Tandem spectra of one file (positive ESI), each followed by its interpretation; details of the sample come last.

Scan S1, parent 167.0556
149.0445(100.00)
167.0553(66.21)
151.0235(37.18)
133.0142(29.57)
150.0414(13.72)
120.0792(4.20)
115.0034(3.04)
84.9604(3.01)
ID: Tentative composition C6H15OS2+. This ion alone may not settle the call. RT 166 s.

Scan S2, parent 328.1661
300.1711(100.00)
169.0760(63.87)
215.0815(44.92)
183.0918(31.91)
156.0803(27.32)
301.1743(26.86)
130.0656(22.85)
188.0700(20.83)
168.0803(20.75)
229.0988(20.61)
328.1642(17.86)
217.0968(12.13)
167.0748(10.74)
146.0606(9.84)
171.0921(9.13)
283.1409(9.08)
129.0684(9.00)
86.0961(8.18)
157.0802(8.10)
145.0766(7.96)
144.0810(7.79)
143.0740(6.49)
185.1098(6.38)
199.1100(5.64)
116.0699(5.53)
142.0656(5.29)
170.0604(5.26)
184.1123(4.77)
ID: C18H22N3O3+; most likely C18H21N3O3 as [M+H]+. No structure assigned. RT 167 s.
Structure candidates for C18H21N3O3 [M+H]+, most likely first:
- CC(C)C1NCC2c3[nH]c4ccccc4c3CC(C(=O)O)N2C1=O (in silico) (12%)
- something else (88%)
Peaks:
- 328.1642: precursor
- 300.1711: C17H22N3O2+ loss of CO
- 229.0988: C13H13N2O2+ loss of C5H9NO
- 217.0968: C12H13N2O2+
- 215.0815: C12H11N2O2+
- 188.0700: C11H10NO2+
- 184.1123: C13H14N+
- 183.0918: C12H11N2+
- 171.0921: C11H11N2+
- 170.0604: C11H8NO+
- 169.0760: C11H9N2+
- 168.0803: C12H10N+
- 156.0803: C11H10N+
- 146.0606: C9H8NO+
- 145.0766: C9H9N2+
- 144.0810: C10H10N+
- 142.0656: C10H8N+
- 130.0656: C9H8N+
- 116.0699: C5H10NO2+
- 86.0961: C5H12N+

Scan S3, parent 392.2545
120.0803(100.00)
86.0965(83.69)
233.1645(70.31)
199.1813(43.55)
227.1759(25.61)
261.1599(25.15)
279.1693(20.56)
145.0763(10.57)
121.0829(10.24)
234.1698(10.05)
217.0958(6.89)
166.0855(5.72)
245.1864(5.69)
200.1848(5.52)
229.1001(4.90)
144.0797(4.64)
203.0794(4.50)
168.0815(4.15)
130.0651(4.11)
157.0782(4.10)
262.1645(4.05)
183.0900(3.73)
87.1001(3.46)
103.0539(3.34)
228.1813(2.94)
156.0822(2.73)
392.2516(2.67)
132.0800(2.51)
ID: Tentatively Leu-Ile-Phe, CCC(C)C(NC(=O)C(N)CC(C)C)C(=O)NC(Cc1ccccc1)C(=O)O or a related isomer (C21H33N3O4, [M+H]+). RT 169 s.
Structure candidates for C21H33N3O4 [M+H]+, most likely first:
- Leu-Leu-Phe, CC(C)CC(N)C(=O)NC(CC(C)C)C(=O)NC(Cc1ccccc1)C(=O)O (14%)
- Ile-Leu-Phe, CCC(C)C(N)C(=O)NC(CC(C)C)C(=O)NC(Cc1ccccc1)C(=O)O (5%)
- Ile-Ile-Phe, CCC(C)C(N)C(=O)NC(C(=O)NC(Cc1ccccc1)C(=O)O)C(C)CC (4%)
- Leu-Ile-Phe, CCC(C)C(NC(=O)C(N)CC(C)C)C(=O)NC(Cc1ccccc1)C(=O)O (3%)
- something else (74%)
Peaks:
- 279.1693: C15H23N2O3+
- 261.1599: C15H21N2O2+
- 245.1864: C12H25N2O3+
- 233.1645: C14H21N2O+
- 227.1759: C12H23N2O2+
- 199.1813: C11H23N2O+
- 168.0815: C12H10N+
- 166.0855: C9H12NO2+
- 145.0763: C9H9N2+
- 130.0651: C9H8N+
- 120.0803: C8H10N+
- 86.0965: C5H12N+

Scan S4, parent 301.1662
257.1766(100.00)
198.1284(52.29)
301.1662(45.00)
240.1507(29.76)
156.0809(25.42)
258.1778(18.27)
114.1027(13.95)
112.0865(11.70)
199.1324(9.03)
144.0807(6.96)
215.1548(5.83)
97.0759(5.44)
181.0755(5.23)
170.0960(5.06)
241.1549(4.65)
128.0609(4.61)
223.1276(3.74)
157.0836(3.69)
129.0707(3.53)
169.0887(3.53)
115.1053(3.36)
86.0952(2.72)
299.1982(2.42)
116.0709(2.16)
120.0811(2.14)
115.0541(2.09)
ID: Tentative composition C16H21N4O2+. RT 169 s.
Peaks:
- 301.1662: precursor
- 257.1766: C15H21N4+ loss of CO2
- 240.1507: C15H18N3+ loss of CH3NO2
- 215.1548: C14H19N2+ loss of C2H2N2O2
- 198.1284: C14H16N+
- 181.0755: C12H9N2+
- 170.0960: C12H12N+
- 156.0809: C11H10N+
- 144.0807: C10H10N+
- 114.1027: C5H12N3+
- 112.0865: C5H10N3+
- 97.0759: C5H9N2+

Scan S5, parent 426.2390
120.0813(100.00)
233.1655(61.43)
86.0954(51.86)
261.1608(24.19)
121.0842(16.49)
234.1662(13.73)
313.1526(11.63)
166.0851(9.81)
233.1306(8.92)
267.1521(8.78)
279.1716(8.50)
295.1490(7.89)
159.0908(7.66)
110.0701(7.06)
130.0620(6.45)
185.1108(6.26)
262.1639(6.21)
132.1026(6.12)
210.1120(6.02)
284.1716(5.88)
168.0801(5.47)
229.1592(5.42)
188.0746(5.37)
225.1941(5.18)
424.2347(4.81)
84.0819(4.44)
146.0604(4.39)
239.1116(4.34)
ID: Tentatively Leu-Phe-Phe, CC(C)CC(N)C(=O)NC(Cc1ccccc1)C(=O)NC(Cc1ccccc1)C(=O)O or a related isomer (C24H31N3O4, [M+H]+). Class: Polypeptides. RT 171 s.
Structure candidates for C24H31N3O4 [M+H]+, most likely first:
- Phe-Leu-Phe, CC(C)CC(NC(=O)C(N)Cc1ccccc1)C(=O)NC(Cc1ccccc1)C(=O)O (25%)
- Leu-Phe-Phe, CC(C)CC(N)C(=O)NC(Cc1ccccc1)C(=O)NC(Cc1ccccc1)C(=O)O (14%)
- Phe-Phe-Leu, CC(C)CC(NC(=O)C(Cc1ccccc1)NC(=O)C(N)Cc1ccccc1)C(=O)O (4%)
- Phe-Ile-Phe, CCC(C)C(NC(=O)C(N)Cc1ccccc1)C(=O)NC(Cc1ccccc1)C(=O)O (3%)
- something else (54%)
Peaks:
- 295.1490: C23H19+
- 279.1716: C15H23N2O3+
- 261.1608: C15H21N2O2+
- 233.1655: C14H21N2O+
- 229.1592: C16H21O+
- 210.1120: C11H16NO3+
- 168.0801: C12H10N+
- 146.0604: C9H8NO+
- 132.1026: C6H14NO2+
- 130.0620: C4H8N3O2+
- 120.0813: C8H10N+
- 84.0819: C5H10N+

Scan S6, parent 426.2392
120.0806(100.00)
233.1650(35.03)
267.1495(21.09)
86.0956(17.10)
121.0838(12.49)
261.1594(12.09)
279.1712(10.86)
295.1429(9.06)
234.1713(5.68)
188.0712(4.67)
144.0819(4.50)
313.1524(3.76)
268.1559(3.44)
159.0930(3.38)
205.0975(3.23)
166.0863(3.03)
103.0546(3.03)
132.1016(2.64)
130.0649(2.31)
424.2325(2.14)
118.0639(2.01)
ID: Tentatively Leu-Phe-Phe, CC(C)CC(N)C(=O)NC(Cc1ccccc1)C(=O)NC(Cc1ccccc1)C(=O)O or a related isomer (C24H31N3O4, [M+H]+). RT 172 s.
Structure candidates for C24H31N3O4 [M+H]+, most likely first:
- Phe-Leu-Phe, CC(C)CC(NC(=O)C(N)Cc1ccccc1)C(=O)NC(Cc1ccccc1)C(=O)O (25%)
- Leu-Phe-Phe, CC(C)CC(N)C(=O)NC(Cc1ccccc1)C(=O)NC(Cc1ccccc1)C(=O)O (14%)
- Phe-Phe-Leu, CC(C)CC(NC(=O)C(Cc1ccccc1)NC(=O)C(N)Cc1ccccc1)C(=O)O (4%)
- Phe-Ile-Phe, CCC(C)C(NC(=O)C(N)Cc1ccccc1)C(=O)NC(Cc1ccccc1)C(=O)O (3%)
- something else (54%)
Peaks:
- 295.1429: C18H19N2O2+
- 279.1712: C15H23N2O3+
- 267.1495: C17H19N2O+
- 261.1594: C15H21N2O2+
- 233.1650: C14H21N2O+
- 188.0712: C11H10NO2+
- 144.0819: C10H10N+
- 120.0806: C8H10N+
- 86.0956: C5H12N+

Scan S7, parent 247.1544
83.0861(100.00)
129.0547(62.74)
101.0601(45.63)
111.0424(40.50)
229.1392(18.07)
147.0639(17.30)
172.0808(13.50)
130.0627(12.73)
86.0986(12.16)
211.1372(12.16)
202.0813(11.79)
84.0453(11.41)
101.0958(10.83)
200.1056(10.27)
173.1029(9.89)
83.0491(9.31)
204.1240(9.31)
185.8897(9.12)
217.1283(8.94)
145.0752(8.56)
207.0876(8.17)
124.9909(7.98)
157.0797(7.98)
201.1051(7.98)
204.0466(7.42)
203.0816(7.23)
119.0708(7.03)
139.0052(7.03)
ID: C12H23O5+; most likely C12H22O5 as [M+H]+. No structure assigned. RT 173 s.
Structure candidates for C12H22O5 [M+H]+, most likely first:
- 6-(4-hydroxyhexoxy)-6-oxohexanoic acid, CCC(O)CCCOC(=O)CCCCC(=O)O (8%)
- 6-(3-hydroxyhexoxy)-6-oxohexanoic acid, CCCC(O)CCOC(=O)CCCCC(=O)O (7%)
- 6-(5-hydroxyhexoxy)-6-oxohexanoic acid, CC(O)CCCCOC(=O)CCCCC(=O)O (4%)
- 6-(6-hydroxyhexoxy)-6-oxohexanoic acid, O=C(O)CCCCC(=O)OCCCCCCO (in silico) (4%)
- 6-(2-hydroxyhexoxy)-6-oxohexanoic acid, CCCCC(O)COC(=O)CCCCC(=O)O (4%)
- something else (73%)
Peaks:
- 129.0547: C6H9O3+
- 119.0708: C5H11O3+
- 101.0958: C6H13O+
- 101.0601: C5H9O2+
- 83.0861: C6H11+
- 83.0491: C5H7O+

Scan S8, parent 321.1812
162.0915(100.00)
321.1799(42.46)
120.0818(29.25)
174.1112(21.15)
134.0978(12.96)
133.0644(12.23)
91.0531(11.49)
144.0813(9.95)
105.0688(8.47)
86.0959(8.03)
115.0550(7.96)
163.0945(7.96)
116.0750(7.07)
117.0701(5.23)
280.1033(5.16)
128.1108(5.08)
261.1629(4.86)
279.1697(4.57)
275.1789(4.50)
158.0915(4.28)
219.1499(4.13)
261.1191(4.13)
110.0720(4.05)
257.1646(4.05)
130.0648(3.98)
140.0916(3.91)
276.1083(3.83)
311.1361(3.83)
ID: C17H25N2O4+; most likely C17H24N2O4 as [M+H]+. No structure assigned. Class: Carboxylic acids and derivatives. RT 175 s.
Peaks:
- 321.1799: precursor
- 279.1697: C15H23N2O3+ loss of C2H2O
- 257.1646: C16H21N2O+ loss of CH2O2 + H2O
- 219.1499: C13H19N2O+
- 162.0915: C10H12NO+
- 144.0813: C10H10N+
- 133.0644: C9H9O+
- 120.0818: C8H10N+
- 117.0701: C9H9+
- 115.0550: C9H7+
- 86.0959: C5H12N+

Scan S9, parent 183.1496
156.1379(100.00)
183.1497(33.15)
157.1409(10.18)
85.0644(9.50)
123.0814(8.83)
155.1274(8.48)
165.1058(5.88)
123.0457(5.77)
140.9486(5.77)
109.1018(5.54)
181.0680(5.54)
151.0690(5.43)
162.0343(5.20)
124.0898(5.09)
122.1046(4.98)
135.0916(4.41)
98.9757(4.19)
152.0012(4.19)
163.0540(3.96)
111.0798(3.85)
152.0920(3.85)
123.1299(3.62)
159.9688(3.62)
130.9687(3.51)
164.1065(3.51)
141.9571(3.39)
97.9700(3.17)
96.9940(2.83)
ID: C10H19N2O+; most likely C10H18N2O as [M+H]+. No structure assigned. RT 178 s.
Peaks:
- 183.1497: precursor
- 156.1379: C9H18NO+ loss of HCN
- 135.0916: C8H11N2+ loss of C2H8O
- 123.0814: C8H11O+ loss of C2H8N2
- 109.1018: C8H13+ loss of C2H6N2O
- 85.0644: C5H9O+ loss of C5H10N2

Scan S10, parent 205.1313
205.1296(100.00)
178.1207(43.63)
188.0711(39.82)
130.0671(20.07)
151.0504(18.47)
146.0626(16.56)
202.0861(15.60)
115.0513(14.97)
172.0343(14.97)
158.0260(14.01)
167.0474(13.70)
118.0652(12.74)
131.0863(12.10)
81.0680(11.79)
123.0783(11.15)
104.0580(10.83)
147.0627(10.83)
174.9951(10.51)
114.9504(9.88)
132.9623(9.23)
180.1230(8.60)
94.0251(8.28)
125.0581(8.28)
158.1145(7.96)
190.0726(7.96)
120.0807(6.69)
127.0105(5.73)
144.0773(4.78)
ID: Losses from the precursor: HCN to 178.1207. Formula: undetermined. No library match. RT 178 s.

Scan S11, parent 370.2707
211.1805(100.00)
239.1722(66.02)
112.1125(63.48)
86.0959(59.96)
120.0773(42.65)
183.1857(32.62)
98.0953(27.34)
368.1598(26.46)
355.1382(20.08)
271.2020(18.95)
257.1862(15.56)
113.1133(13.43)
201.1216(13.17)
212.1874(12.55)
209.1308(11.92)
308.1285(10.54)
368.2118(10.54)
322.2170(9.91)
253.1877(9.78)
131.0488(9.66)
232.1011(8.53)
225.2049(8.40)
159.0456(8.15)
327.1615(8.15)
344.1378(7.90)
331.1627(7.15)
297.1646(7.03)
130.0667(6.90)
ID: Tentative composition C19H36N3O4+. RT 179 s.
Peaks:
- 271.2020: C14H27N2O3+ loss of C5H9NO
- 257.1862: C13H25N2O3+
- 211.1805: C12H23N2O+
- 183.1857: C11H23N2+
- 131.0488: C9H7O+
- 120.0773: C3H10N3O2+
- 112.1125: C7H14N+
- 86.0959: C5H12N+

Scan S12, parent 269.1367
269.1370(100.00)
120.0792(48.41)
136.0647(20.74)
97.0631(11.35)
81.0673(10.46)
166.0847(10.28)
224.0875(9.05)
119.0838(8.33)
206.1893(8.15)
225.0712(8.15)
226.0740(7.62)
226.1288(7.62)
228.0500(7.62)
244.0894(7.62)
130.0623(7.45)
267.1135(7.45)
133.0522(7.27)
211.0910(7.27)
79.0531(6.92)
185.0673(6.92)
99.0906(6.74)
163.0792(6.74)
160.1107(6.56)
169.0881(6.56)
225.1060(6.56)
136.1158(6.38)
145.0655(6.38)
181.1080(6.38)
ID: Formula: undetermined. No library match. RT 179 s.

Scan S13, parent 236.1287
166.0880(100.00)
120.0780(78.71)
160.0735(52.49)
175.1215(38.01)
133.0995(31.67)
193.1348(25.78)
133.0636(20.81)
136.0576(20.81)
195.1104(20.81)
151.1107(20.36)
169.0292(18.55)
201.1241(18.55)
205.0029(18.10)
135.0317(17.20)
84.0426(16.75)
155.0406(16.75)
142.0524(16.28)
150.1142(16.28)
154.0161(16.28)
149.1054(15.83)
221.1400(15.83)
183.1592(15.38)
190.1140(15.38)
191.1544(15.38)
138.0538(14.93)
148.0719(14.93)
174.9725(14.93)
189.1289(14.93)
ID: Tentative composition C13H18NO3+. Some main peaks are unassigned, so the spectrum may be mixed. RT 179 s.

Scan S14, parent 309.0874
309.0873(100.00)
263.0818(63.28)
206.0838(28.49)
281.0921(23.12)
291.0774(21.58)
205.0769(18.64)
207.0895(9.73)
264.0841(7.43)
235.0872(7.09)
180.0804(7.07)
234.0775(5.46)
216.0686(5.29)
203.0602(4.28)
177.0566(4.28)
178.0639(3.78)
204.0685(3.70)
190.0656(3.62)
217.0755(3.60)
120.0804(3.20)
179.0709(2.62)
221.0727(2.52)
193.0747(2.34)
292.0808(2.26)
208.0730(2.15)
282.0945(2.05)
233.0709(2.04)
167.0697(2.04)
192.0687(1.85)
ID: Tentatively Flazin, O=C(O)c1cc2c([nH]c3ccccc32)c(-c2ccc(CO)o2)n1 (C17H12N2O4, [M+H]+). RT 181 s.
Structure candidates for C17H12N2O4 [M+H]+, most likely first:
- Flazin, O=C(O)c1cc2c([nH]c3ccccc32)c(-c2ccc(CO)o2)n1 (52%)
- O=C1c2ncccc2-c2[nH]c(=O)c3cc(CO)c(CO)cc3c21 (3%)
- something else (45%)
Peaks:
- 309.0873: precursor
- 291.0774: C17H11N2O3+ loss of H2O
- 281.0921: C16H13N2O3+ loss of CO
- 263.0818: C16H11N2O2+ loss of CH2O2
- 235.0872: C15H11N2O+ loss of C2H2O3
- 217.0755: C15H9N2+ loss of C2H4O4
- 206.0838: C14H10N2+•
- 205.0769: C14H9N2+
- 190.0656: C14H8N+
- 180.0804: C13H10N+

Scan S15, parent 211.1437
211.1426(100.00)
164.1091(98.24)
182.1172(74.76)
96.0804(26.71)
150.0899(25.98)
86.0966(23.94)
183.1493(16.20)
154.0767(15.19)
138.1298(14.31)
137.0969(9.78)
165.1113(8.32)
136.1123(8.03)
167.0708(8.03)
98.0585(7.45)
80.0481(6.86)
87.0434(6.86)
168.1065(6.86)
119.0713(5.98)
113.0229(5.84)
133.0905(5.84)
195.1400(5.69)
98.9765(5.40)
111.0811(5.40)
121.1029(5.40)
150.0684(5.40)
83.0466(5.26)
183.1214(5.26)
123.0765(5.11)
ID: Losses from the precursor: CO to 183.1493. By mass alone: 137.0969 C9H13O+, 136.1123 C9H14N+, 111.0811 C7H11O+, 96.0804 C6H10N+, 87.0434 C4H7O2+, 86.0966 C5H12N+. Possible markers: 86.0966 (leucine or isoleucine immonium). Formula: undetermined. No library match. RT 181 s.

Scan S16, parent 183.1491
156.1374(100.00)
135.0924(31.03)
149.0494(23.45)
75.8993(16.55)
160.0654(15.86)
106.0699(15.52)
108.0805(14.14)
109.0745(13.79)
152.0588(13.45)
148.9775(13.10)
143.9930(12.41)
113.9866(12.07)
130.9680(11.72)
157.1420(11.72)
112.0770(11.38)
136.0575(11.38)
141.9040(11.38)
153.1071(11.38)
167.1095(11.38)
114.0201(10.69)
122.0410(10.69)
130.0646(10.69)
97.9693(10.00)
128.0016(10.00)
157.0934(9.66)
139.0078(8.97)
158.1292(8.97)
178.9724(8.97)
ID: Tentative composition C10H19N2O+. This scan alone may not settle the call. RT 182 s.

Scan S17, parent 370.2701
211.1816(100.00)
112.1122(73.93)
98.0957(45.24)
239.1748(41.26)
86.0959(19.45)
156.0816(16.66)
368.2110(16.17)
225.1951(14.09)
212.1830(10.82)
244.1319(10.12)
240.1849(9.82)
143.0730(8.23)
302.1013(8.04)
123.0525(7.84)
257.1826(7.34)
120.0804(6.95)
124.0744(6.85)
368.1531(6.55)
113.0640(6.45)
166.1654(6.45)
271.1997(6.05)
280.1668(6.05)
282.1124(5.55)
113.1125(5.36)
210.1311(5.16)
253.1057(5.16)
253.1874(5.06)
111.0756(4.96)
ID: C19H36N3O4+; most likely C19H35N3O4 as [M+H]+. No structure assigned. RT 184 s.
Peaks:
- 239.1748: C13H23N2O2+
- 211.1816: C12H23N2O+
- 156.0816: C11H10N+
- 120.0804: C8H10N+
- 112.1122: C7H14N+
- 98.0957: C6H12N+
- 86.0959: C5H12N+

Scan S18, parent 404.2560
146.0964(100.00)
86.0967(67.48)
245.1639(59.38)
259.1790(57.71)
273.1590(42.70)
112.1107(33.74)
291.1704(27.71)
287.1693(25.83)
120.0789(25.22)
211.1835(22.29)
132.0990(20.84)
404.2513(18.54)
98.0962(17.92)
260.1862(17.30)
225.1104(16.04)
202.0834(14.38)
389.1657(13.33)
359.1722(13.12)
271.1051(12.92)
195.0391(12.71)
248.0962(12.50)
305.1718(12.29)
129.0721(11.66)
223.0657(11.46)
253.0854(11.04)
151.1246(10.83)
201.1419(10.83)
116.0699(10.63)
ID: Tentative composition C22H34N3O4+. RT 185 s.
Peaks:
- 404.2513: precursor
- 291.1704: C16H23N2O3+
- 273.1590: C16H21N2O2+
- 260.1862: C13H26NO4+
- 245.1639: C15H21N2O+
- 225.1104: C10H15N3O3+•
- 202.0834: C7H12N3O4+
- 195.0391: C8H7N2O4+
- 146.0964: C10H12N+
- 116.0699: C5H10NO2+
- 98.0962: C6H12N+
- 86.0967: C5H12N+

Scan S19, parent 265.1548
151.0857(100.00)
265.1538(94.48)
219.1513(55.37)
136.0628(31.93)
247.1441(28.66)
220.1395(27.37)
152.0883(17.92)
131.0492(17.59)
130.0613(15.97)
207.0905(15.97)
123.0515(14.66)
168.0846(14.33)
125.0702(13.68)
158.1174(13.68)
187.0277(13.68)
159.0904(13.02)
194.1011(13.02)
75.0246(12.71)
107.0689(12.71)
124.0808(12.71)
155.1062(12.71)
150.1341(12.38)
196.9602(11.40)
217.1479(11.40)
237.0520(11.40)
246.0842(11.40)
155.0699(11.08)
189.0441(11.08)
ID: C14H21N2O3+; most likely C14H20N2O3 as [M+H]+. No structure assigned. RT 186 s.

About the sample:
Species: Slackia isoflavoniconvertens
Instrument: maXis
Preparation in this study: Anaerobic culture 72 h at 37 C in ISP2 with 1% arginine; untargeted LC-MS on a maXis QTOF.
This injection: time: 72 h; medium: ISP2 with 1% arginine; strain: OB21GAM31; method: maXis; setting: anaerobic, 37 C
Project: UCSF E lenta cultures of 30 isolates
